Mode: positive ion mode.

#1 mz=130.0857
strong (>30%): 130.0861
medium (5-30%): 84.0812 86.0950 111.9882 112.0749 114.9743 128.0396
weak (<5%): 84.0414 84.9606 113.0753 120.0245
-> Composition C6H12NO2+; not identified further. A better scan would help confirm this. Eluted at 0.5 min.

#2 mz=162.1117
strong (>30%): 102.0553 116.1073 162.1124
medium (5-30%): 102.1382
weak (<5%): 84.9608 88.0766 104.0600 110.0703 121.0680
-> Mass differences fit CH2O2 to 116.1073. Low-mass fragments fit 116.1073 C6H14NO+, 102.0553 C4H8NO2+. Eluted at 0.6 min.

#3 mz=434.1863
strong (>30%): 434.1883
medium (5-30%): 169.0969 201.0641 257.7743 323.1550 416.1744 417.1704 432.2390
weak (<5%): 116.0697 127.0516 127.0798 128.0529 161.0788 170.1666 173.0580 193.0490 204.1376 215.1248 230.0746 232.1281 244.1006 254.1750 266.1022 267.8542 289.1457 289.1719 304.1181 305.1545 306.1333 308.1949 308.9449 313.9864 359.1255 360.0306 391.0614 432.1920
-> Mass differences fit H2O to 416.1744. Low-mass fragments fit 169.0969 C8H13N2O2+. Eluted at 0.6 min.

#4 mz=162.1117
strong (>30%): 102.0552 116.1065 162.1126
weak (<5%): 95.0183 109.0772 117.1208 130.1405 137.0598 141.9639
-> Mass differences fit CH2O2 to 116.1065. Low-mass fragments fit 102.0552 C4H8NO2+. Eluted at 0.6 min.

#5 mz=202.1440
strong (>30%): 156.1373 [C9H18NO+ loss of CH2O2] 202.1443 [C10H20NO3+ precursor]
medium (5-30%): 86.0981 136.1158 138.1301 155.0210 157.1402 179.0224 193.0107
weak (<5%): 84.0806 [C5H10N+] 88.0765 [C4H10NO+] 115.0866 129.1391 142.0006 143.9804 147.1157 175.1154 177.9703 183.9078 184.1271 185.0766
-> C10H20NO3+; most likely C10H19NO3 as [M+H]+. No structure assigned. A better scan would help confirm this. Eluted at 0.6 min.

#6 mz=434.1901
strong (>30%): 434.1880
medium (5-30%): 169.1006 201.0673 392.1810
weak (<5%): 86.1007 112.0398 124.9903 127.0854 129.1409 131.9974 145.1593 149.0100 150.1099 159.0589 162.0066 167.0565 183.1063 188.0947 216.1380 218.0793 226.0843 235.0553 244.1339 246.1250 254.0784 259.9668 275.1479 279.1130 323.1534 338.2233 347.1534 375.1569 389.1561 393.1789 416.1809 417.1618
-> Low-mass fragments fit 169.1006 C13H13+, 167.0565 C6H7N4O2+, 112.0398 C5H6NO2+. Eluted at 0.7 min.

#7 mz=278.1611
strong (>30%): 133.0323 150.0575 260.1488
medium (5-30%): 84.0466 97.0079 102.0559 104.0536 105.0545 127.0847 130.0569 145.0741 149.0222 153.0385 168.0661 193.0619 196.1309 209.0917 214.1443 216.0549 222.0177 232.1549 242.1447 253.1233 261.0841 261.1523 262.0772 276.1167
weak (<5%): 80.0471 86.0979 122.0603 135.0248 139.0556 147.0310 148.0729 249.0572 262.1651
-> Best ion formula, uncertain: C12H24NO6+. A better scan would help confirm this. Much of the strong signal is not assigned to this ion. Eluted at 0.7 min.

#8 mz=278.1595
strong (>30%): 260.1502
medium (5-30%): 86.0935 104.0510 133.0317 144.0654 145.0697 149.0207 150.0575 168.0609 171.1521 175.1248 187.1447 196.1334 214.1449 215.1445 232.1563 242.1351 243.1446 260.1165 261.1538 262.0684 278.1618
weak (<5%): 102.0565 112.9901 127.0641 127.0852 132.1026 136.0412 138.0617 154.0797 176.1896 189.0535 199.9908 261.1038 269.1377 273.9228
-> Composition C12H24NO6+; not identified further. A better scan would help confirm this. Eluted at 0.7 min.

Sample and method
Sample origin: Homo sapiens
Acquired on: maXis impact HD
Preparation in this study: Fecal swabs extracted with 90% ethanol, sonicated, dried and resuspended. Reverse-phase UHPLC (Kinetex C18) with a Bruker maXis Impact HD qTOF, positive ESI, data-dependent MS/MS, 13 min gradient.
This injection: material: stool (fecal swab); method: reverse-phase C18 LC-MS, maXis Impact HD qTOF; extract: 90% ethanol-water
Dataset: American Gut Phase 1 - Metabolomics
Accession: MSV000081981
